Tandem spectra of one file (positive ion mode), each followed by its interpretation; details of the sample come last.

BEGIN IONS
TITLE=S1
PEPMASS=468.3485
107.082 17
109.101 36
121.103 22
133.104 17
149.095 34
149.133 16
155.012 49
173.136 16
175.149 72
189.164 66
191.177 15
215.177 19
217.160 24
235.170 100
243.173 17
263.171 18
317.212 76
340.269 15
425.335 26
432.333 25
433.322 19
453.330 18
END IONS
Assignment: Ion formula C30H46NO3+; adduct and structure open. Retention time: 6.7 min.

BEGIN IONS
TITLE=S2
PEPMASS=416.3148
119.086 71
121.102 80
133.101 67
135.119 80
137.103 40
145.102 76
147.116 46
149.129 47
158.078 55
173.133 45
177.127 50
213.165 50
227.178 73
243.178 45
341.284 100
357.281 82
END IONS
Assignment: Best ion formula, uncertain: C26H42NO3+. Retention time: 5.9 min.

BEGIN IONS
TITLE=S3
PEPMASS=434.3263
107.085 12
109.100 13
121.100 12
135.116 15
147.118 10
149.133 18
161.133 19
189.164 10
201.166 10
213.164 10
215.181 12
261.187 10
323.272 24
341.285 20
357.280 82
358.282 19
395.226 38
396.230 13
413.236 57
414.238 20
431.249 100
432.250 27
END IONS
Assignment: Ion formula C26H44NO4+; adduct and structure open. A better scan would help confirm this. Some main peaks are unassigned, so the spectrum may be mixed. Retention time: 5.9 min.

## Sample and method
Source: Homo sapiens
Instrument: maXis
Preparation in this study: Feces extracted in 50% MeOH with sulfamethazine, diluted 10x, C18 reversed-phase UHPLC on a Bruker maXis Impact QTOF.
This injection: treatment: no buffer; material: feces; extract: 50% methanol; method: C18 RP-UHPLC, Bruker maXis Impact; clinical group: HIV infection with opioid and methamphetamine addiction
Data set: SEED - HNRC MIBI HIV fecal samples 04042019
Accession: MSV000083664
